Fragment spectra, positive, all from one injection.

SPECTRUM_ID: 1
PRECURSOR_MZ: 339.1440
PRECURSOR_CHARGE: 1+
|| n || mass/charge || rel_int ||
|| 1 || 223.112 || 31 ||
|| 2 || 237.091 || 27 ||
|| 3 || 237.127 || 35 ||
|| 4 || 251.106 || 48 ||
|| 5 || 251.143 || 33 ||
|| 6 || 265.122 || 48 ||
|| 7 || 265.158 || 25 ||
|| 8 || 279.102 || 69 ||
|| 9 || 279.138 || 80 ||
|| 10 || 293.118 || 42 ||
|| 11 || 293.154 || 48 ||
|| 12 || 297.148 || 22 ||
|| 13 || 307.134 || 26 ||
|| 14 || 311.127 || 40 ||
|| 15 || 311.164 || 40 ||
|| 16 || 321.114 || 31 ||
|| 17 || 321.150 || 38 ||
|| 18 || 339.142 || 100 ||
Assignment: Tentative composition C17H23O7+. Another ion of the same compound would help confirm this. It comes off at 8.3 min.

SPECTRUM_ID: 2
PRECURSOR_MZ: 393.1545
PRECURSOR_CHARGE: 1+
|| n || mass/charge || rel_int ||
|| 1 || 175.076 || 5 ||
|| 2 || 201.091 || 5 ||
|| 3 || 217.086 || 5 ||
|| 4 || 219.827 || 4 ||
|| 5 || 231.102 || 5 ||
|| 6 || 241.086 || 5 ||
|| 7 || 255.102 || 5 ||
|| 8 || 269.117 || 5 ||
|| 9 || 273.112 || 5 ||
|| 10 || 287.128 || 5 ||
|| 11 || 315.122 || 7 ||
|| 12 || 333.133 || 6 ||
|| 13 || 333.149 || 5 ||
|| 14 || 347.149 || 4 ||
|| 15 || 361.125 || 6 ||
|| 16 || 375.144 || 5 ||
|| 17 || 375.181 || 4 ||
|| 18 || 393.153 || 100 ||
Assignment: C20H25O8+; most likely C20H24O8 as [M+H]+. No structure assigned. Estimated probability 0.71. It comes off at 8.3 min.
Assigned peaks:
- m/z 393.153 precursor
- m/z 375.144 C20H23O7+ loss of H2O
- m/z 347.149 C19H23O6+ loss of CH2O2
- m/z 315.122 C18H19O5+ loss of C2H6O3
- m/z 287.128 C17H19O4+
- m/z 273.112 C16H17O4+
- m/z 255.102 C16H15O3+
- m/z 241.086 C15H13O3+
- m/z 231.102 C14H15O3+
- m/z 217.086 C13H13O3+
- m/z 201.091 C13H13O2+
- m/z 175.076 C11H11O2+

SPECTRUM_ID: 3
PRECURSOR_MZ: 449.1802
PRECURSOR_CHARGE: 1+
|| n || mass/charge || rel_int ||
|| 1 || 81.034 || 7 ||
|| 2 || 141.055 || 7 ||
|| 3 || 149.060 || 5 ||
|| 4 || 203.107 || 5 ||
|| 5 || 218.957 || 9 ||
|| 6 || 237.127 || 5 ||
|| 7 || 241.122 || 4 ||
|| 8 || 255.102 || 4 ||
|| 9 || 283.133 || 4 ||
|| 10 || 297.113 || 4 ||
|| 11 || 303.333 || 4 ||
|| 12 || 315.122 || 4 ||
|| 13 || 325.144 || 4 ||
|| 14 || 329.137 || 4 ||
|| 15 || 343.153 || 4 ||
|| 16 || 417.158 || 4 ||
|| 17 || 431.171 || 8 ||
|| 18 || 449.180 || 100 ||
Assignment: Tentative composition C23H29O9+. Estimated probability 0.57. It comes off at 8.3 min.
Assigned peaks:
- m/z 449.180 precursor
- m/z 431.171 C23H27O8+ loss of H2O
- m/z 325.144 C20H21O4+
- m/z 297.113 C18H17O4+
- m/z 283.133 C18H19O3+
- m/z 255.102 C16H15O3+
- m/z 241.122 C16H17O2+
- m/z 237.127 C17H17O+
- m/z 203.107 C13H15O2+
- m/z 149.060 C9H9O2+
- m/z 141.055 C7H9O3+
- m/z 81.034 C5H5O+

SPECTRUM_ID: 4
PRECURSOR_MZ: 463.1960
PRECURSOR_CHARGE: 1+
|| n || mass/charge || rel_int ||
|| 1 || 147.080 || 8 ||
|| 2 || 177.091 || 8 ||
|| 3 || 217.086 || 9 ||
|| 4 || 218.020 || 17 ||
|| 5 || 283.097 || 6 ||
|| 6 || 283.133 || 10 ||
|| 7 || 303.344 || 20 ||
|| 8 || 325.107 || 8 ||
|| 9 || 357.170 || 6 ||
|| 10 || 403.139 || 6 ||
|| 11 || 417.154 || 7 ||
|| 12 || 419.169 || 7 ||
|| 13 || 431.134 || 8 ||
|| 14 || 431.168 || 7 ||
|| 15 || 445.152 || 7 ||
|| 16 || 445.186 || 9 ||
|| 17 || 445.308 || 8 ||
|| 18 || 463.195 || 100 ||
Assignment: Tentative composition C24H31O9+. Estimated probability 0.82. It comes off at 8.3 min.
Assigned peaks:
- m/z 463.195 precursor
- m/z 445.186 C24H29O8+ loss of H2O
- m/z 417.154 C22H25O8+ loss of C2H6O
- m/z 403.139 C21H23O8+ loss of C3H8O
- m/z 357.170 C21H25O5+
- m/z 283.133 C18H19O3+
- m/z 283.097 C17H15O4+
- m/z 217.086 C13H13O3+
- m/z 177.091 C11H13O2+
- m/z 147.080 C10H11O+

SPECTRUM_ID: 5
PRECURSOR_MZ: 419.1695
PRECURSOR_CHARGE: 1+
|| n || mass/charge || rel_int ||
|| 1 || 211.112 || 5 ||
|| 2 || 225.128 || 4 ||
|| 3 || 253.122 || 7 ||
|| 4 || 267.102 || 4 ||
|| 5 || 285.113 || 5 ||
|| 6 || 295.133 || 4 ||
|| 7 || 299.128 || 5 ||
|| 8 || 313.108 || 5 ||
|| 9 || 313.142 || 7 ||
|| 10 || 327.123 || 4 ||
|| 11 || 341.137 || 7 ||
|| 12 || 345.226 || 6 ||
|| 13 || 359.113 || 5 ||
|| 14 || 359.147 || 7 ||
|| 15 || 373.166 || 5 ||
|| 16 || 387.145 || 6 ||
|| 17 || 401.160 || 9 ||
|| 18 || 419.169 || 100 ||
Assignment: C22H27O8+; most likely C22H26O8 as [M+H]+. No structure assigned. Estimated probability 0.82. It comes off at 8.3 min.
Assigned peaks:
- m/z 419.169 precursor
- m/z 401.160 C22H25O7+ loss of H2O
- m/z 387.145 C21H23O7+ loss of CH4O
- m/z 373.166 C21H25O6+ loss of CH2O2
- m/z 359.113 C19H19O7+ loss of C3H8O
- m/z 327.123 C19H19O5+ loss of C3H8O3
- m/z 313.108 C18H17O5+
- m/z 299.128 C18H19O4+
- m/z 295.133 C19H19O3+
- m/z 285.113 C17H17O4+
- m/z 267.102 C17H15O3+
- m/z 253.122 C17H17O2+
- m/z 225.128 C16H17O+
- m/z 211.112 C15H15O+

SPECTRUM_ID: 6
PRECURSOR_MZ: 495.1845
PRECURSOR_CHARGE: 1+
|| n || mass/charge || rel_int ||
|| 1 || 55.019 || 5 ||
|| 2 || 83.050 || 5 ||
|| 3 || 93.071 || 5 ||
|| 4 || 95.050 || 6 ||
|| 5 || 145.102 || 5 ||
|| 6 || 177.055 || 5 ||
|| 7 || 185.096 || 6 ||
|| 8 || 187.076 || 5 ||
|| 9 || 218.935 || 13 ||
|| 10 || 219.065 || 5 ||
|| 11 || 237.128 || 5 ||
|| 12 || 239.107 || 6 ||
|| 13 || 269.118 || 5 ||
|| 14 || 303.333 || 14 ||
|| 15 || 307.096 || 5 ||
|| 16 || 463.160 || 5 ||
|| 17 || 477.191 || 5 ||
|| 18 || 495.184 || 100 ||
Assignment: Neutral losses: CH4O to 463.160. Fragments with one fitting formula: 145.102 C11H13+, 95.050 C6H7O+, 93.071 C7H9+, 83.050 C5H7O+. Formula: undetermined. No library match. It comes off at 8.3 min.

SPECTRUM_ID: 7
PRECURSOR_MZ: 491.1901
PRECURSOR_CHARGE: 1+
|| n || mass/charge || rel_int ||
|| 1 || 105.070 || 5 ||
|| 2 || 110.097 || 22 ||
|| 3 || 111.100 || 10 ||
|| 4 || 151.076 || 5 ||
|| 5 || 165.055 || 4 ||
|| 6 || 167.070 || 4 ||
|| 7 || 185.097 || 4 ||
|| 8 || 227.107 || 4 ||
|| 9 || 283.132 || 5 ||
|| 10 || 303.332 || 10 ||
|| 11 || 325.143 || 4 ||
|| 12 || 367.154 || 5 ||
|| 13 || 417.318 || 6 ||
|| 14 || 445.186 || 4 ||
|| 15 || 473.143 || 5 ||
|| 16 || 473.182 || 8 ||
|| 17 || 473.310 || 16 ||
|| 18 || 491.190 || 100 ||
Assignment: Tentative composition C23H32NaO10+. This scan alone may not settle the call. Estimated probability 0.77. It comes off at 8.3 min.
Assigned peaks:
- m/z 491.190 precursor
- m/z 445.186 C22H30NaO8+ loss of CH2O2
- m/z 367.154 C22H23O5+
- m/z 325.143 C18H22NaO4+
- m/z 283.132 C16H20NaO3+
- m/z 227.107 C15H15O2+
- m/z 185.097 C13H13O+
- m/z 167.070 C9H11O3+
- m/z 165.055 C9H9O3+
- m/z 151.076 C9H11O2+
- m/z 105.070 C8H9+

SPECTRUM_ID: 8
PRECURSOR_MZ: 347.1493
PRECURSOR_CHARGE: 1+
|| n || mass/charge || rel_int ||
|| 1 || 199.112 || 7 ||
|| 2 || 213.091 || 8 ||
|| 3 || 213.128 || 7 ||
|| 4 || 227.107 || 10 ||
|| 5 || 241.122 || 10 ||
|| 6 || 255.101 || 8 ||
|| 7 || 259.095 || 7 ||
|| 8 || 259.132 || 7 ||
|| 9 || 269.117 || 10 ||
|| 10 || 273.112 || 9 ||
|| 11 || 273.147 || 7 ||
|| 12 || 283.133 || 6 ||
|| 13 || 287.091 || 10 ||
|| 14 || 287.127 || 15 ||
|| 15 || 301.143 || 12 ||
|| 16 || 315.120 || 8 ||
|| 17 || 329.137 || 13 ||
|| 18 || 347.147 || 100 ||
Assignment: Neutral losses: CH2O2 + H2O to 283.133. Formula: undetermined. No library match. It comes off at 8.3 min.

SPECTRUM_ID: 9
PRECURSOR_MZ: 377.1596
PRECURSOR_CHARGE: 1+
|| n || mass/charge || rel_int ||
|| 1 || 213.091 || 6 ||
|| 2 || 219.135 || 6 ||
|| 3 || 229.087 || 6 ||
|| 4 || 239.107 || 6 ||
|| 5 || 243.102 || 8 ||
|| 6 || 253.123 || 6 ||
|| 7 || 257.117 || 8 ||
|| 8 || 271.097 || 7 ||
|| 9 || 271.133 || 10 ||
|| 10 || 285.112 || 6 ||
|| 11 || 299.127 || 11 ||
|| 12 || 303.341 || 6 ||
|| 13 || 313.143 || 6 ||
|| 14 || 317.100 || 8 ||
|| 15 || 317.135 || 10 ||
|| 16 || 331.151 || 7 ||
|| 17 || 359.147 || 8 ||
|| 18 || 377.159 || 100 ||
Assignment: C20H25O7+; most likely C20H24O7 as [M+H]+. No structure assigned. Estimated probability 0.79. It comes off at 8.3 min.
Assigned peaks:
- m/z 377.159 precursor
- m/z 285.112 C17H17O4+ loss of C3H8O3
- m/z 271.133 C17H19O3+
- m/z 271.097 C16H15O4+
- m/z 257.117 C16H17O3+
- m/z 253.123 C17H17O2+
- m/z 243.102 C15H15O3+
- m/z 239.107 C16H15O2+
- m/z 229.087 C14H13O3+
- m/z 213.091 C14H13O2+

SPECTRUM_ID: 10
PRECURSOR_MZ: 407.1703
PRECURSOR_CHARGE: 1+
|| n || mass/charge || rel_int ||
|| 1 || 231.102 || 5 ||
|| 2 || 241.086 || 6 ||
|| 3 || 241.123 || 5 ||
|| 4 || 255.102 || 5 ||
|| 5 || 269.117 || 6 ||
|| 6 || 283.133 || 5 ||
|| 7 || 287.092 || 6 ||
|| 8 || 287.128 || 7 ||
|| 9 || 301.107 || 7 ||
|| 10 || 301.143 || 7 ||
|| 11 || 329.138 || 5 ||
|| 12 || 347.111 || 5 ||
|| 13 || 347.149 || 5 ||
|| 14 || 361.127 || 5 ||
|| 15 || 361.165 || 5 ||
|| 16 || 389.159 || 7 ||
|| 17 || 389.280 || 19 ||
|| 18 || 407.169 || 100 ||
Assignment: Tentative composition C21H27O8+. Estimated probability 0.89. It comes off at 8.3 min.
Assigned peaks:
- m/z 407.169 precursor
- m/z 389.159 C21H25O7+ loss of H2O
- m/z 361.165 C20H25O6+ loss of CH2O2
- m/z 347.149 C19H23O6+ loss of C2H4O2
- m/z 329.138 C19H21O5+ loss of C2H6O3
- m/z 301.143 C18H21O4+
- m/z 301.107 C17H17O5+
- m/z 287.128 C17H19O4+
- m/z 287.092 C16H15O5+
- m/z 283.133 C18H19O3+
- m/z 269.117 C17H17O3+
- m/z 255.102 C16H15O3+
- m/z 241.123 C16H17O2+
- m/z 241.086 C15H13O3+
- m/z 231.102 C14H15O3+

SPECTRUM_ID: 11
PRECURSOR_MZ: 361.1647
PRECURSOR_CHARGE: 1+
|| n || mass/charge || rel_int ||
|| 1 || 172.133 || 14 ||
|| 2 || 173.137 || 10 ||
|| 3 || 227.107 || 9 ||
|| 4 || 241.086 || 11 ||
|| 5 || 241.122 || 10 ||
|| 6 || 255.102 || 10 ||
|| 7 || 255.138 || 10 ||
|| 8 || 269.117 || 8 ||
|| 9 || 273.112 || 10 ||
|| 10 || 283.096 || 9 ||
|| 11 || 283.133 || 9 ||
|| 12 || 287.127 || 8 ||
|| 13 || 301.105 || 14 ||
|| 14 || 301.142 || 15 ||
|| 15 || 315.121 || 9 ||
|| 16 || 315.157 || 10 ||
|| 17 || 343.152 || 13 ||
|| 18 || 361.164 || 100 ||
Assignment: C20H25O6+; most likely C20H24O6 as [M+H]+. No structure assigned. Estimated probability 0.84. It comes off at 8.3 min.
Assigned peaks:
- m/z 361.164 precursor
- m/z 283.133 C18H19O3+ loss of C2H6O3
- m/z 273.112 C16H17O4+ loss of C4H8O2
- m/z 269.117 C17H17O3+ loss of C3H8O3
- m/z 255.138 C17H19O2+
- m/z 255.102 C16H15O3+
- m/z 241.122 C16H17O2+
- m/z 241.086 C15H13O3+
- m/z 227.107 C15H15O2+

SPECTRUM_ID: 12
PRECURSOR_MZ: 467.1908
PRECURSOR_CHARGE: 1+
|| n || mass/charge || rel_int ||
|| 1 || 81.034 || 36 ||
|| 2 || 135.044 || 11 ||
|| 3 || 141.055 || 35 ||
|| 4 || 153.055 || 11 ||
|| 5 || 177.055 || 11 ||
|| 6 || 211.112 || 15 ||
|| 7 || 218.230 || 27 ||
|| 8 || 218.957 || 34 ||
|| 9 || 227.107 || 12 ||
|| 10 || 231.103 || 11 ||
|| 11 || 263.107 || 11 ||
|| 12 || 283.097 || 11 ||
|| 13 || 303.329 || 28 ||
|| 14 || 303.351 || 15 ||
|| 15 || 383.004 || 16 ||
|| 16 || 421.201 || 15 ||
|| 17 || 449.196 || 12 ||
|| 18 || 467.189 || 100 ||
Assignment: Fragments with one fitting formula: 153.055 C8H9O3+, 141.055 C7H9O3+, 81.034 C5H5O+. Formula: undetermined. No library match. It comes off at 8.4 min.

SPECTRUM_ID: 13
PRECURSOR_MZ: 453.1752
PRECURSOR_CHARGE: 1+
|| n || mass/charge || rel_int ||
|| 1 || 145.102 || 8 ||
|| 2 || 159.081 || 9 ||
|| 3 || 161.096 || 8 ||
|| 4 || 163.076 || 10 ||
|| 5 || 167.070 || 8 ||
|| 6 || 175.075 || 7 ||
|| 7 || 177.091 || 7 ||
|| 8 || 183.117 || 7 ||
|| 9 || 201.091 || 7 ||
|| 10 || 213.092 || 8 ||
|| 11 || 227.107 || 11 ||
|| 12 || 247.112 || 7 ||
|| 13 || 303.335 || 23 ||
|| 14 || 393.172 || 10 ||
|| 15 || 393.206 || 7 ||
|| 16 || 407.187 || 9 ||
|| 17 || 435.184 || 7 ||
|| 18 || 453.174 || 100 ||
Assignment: Fragments with one fitting formula: 145.102 C11H13+. Formula: undetermined. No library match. It comes off at 8.4 min.

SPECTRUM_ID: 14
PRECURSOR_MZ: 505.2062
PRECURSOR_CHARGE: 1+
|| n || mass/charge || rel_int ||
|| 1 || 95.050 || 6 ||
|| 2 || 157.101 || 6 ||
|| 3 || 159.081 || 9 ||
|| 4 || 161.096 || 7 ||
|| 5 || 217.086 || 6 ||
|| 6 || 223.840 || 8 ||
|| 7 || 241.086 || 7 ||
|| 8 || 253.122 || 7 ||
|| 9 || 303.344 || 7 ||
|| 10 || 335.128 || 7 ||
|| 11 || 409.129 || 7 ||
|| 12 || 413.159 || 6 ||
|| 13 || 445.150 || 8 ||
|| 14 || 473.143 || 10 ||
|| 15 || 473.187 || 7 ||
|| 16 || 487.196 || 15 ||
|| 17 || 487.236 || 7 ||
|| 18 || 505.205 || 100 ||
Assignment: Tentative composition C26H33O10+. Estimated probability 0.58. It comes off at 8.4 min.
Assigned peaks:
- m/z 505.205 precursor
- m/z 487.196 C26H31O9+ loss of H2O
- m/z 445.150 C23H25O9+ loss of C3H8O
- m/z 413.159 C23H25O7+ loss of C3H8O3
- m/z 409.129 C23H21O7+ loss of C3H12O3
- m/z 253.122 C17H17O2+
- m/z 241.086 C15H13O3+
- m/z 217.086 C13H13O3+
- m/z 161.096 C11H13O+
- m/z 159.081 C11H11O+
- m/z 157.101 C12H13+
- m/z 95.050 C6H7O+

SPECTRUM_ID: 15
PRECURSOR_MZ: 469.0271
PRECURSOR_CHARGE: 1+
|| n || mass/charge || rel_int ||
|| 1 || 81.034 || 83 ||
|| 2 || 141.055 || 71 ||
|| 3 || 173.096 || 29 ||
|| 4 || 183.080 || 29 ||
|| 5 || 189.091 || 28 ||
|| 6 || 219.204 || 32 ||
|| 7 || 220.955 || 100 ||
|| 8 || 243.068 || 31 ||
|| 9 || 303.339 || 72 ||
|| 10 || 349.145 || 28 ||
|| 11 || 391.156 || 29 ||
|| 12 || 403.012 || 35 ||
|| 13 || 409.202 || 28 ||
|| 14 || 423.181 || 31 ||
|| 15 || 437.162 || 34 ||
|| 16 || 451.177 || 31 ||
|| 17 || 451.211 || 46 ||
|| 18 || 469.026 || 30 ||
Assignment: Fragments with one fitting formula: 141.055 C7H9O3+, 81.034 C5H5O+. Formula: undetermined. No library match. It comes off at 8.4 min.

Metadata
Listed for the study as a whole: Synechococcus, environmental samples
MS platform: Orbitrap QExactive HF
Preparation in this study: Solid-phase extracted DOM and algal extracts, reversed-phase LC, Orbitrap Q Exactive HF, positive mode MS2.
Material: mixture of algal extract and marine DOM
Title: DOM Interlab-LCMS 2021 - lab15
Repository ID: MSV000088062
